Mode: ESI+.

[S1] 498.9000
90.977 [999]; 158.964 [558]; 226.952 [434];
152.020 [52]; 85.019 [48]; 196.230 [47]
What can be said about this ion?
Probably not a sample metabolite as such: salt cluster ion, C7H3O10F6Na6+. It comes off at 507 s.

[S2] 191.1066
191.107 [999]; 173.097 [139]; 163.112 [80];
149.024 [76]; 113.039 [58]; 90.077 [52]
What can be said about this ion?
Ion C12H15O2+, likely [M+H]+ of C12H14O2; structure open. It comes off at 509 s.
Fragment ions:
191.107 C12H15O2+ precursor
173.097 C12H13O+ (loss of H2O)
163.112 C11H15O+ (loss of CO)
113.039 C9H5+ (loss of C3H10O2)
Candidates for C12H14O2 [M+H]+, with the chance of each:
1-(5-hydroxy-7-methyl-2,3-dihydro-1H-inden-4-yl)ethanone, CC(=O)c1c(O)cc(C)c2c1CCC2 0.24
6,7-dimethyl-4a,5,8,8a-tetrahydronaphthalene-1,4-dione, CC1=C(C)CC2C(=O)C=CC(=O)C2C1 0.11
O=CC1=CC2CCCC2C2CC12C=O 0.06
tricyclo[4.4.2.01,6]dodec-3-ene-11,12-dione, O=C1C(=O)C23CC=CCC12CCCC3 0.05
not listed 0.54

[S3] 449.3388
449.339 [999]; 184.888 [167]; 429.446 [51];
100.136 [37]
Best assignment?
Composition C29H46NaO2+; not identified further. Another ion of the same compound would help confirm this. It comes off at 510 s.

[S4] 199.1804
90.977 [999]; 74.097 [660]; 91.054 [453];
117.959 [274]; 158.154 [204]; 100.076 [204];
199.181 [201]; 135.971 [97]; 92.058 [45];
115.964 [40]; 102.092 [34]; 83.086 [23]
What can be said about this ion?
Ion formula probably C11H23N2O+. It comes off at 510 s.
Fragment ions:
199.181 C11H23N2O+ precursor
158.154 C9H20NO+ (loss of C2H3N)
100.076 C5H10NO+ (loss of C6H13N)
91.054 C7H7+
74.097 C4H12N+
Candidates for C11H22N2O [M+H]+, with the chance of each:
3-cyclohexyl-1,1-diethylurea, CCN(CC)C(=O)NC1CCCCC1 0.49
not listed 0.51

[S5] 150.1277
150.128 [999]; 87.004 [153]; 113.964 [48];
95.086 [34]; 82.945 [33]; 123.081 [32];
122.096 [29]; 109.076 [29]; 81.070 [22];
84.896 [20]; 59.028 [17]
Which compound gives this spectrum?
Ion formula probably C10H16N+. This scan alone may not settle the call. It comes off at 510 s.

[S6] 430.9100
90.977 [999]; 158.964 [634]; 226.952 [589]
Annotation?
Reads as inorganic or metal-containing ion. It comes off at 512 s.

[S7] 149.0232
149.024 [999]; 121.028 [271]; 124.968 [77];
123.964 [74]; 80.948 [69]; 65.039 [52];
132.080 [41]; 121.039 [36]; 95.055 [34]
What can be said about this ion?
Composition C8H5O3+; not identified further. It comes off at 513 s.

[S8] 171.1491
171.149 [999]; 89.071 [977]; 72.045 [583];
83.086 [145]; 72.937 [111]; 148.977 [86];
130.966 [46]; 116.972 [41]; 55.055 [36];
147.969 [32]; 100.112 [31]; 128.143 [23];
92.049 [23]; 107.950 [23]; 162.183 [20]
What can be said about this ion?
Tentatively 3-Cyclohexyl-1,1-dimethylurea, CN(C)C(=O)NC1CCCCC1 (C9H18N2O, [M+H]+). It comes off at 523 s.
Fragment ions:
171.149 C9H19N2O+ precursor
89.071 C3H9N2O+ (loss of C6H10)
83.086 C6H11+ (loss of C3H8N2O)
72.045 C3H6NO+ (loss of C6H13N)
Candidates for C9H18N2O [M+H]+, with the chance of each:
3-Cyclohexyl-1,1-dimethylurea, CN(C)C(=O)NC1CCCCC1 0.59
not listed 0.41

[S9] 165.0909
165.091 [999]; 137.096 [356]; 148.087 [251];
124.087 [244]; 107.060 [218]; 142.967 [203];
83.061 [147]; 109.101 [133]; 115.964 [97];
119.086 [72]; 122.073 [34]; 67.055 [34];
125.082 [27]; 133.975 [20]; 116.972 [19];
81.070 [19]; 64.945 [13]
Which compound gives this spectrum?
Tentatively Duroquinone, CC1=C(C)C(=O)C(C)=C(C)C1=O (C10H12O2, [M+H]+). It comes off at 524 s.

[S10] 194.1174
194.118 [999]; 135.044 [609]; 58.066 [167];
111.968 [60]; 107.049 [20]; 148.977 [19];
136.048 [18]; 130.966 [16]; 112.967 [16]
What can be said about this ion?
[M]+ of C11H16NO2; a weak lead is (4-carboxyphenyl)methyl-trimethylazanium, C[N+](C)(C)Cc1ccc(C(=O)O)cc1 or something close to it. It comes off at 524 s.
Fragment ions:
194.118 C11H16NO2+ precursor
135.044 C8H7O2+ (loss of C3H9N)
58.066 C3H8N+
Candidates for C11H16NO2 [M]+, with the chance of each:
(4-carboxyphenyl)methyl-trimethylazanium, C[N+](C)(C)Cc1ccc(C(=O)O)cc1 0.35
(3-carboxyphenyl)methyl-trimethylazanium, C[N+](C)(C)Cc1cccc(C(=O)O)c1 0.06
not listed 0.59

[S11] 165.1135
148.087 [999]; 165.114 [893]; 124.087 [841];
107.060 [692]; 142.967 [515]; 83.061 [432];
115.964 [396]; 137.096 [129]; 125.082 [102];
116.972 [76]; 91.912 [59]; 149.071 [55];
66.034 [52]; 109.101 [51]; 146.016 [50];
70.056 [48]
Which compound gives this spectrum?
Ion formula probably C8H13N4+. It comes off at 527 s.
Fragment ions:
165.114 C8H13N4+ precursor
148.087 C8H10N3+ (loss of NH3)
125.082 C5H9N4+ (loss of C3H4)
124.087 C6H10N3+ (loss of C2H3N)
107.060 C6H7N2+ (loss of C2H6N2)
83.061 C4H7N2+ (loss of C4H6N2)
66.034 C4H4N+ (loss of C4H9N3)

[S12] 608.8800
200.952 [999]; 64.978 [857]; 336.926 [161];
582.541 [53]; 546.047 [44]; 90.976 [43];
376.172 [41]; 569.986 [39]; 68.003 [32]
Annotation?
Reads as inorganic or metal-containing ion. It comes off at 529 s.

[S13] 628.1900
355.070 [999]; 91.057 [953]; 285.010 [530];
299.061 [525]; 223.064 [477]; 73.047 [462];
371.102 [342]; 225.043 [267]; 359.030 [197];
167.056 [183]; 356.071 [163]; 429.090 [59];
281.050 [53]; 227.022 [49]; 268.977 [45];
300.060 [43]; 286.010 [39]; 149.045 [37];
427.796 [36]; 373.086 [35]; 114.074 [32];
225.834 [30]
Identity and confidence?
Reads as siloxane background ion. It comes off at 530 s.

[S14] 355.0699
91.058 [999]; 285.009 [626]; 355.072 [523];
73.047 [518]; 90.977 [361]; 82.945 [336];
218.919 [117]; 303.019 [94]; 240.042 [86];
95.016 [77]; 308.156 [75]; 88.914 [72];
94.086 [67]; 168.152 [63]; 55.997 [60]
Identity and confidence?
Reads as siloxane background ion. It comes off at 531 s.

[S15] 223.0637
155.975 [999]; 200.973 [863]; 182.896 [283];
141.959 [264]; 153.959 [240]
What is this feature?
Reads as inorganic or metal-containing ion. This scan alone may not settle the call. It comes off at 531 s.

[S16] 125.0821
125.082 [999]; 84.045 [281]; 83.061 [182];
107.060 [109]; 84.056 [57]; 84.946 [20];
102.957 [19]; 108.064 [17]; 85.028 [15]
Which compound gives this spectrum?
Ion formula probably C5H9N4+. It comes off at 531 s.

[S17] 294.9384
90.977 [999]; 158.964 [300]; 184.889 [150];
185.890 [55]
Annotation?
Reads as inorganic or metal-containing ion. It comes off at 533 s.

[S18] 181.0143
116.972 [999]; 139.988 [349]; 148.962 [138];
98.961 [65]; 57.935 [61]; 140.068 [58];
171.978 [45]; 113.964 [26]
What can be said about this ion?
Reads as inorganic or metal-containing ion. It comes off at 534 s.

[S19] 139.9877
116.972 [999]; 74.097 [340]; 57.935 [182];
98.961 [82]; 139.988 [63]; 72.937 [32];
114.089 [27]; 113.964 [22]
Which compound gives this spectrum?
Reads as inorganic or metal-containing ion. This scan alone may not settle the call. It comes off at 535 s.

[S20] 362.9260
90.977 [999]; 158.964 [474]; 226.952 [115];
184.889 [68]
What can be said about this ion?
Probably not a sample metabolite as such: salt cluster ion, C5H5O10Na6+. It comes off at 535 s.

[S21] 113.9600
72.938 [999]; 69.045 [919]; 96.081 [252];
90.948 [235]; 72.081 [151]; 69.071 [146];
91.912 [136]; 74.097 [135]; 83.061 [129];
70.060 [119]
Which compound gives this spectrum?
Reads as inorganic or metal-containing ion. This scan alone may not settle the call. It comes off at 536 s.

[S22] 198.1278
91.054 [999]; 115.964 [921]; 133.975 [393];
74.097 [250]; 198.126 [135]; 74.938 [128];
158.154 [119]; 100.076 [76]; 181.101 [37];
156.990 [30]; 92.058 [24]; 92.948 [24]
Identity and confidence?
Composition C14H16N+; not identified further. Some main peaks are unassigned, so the spectrum may be mixed. It comes off at 536 s.

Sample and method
Organism: Rattus norvegicus
Instrument: Q Exactive
Preparation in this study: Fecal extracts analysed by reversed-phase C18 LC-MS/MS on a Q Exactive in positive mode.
Setting: chronic disruption of rhythms
Treatment: prebiotic diet
Material: feces
Title: ONR Primary - Rat - fecal
Tags: ONR, Stool, metabolomics, sleep, GNPS
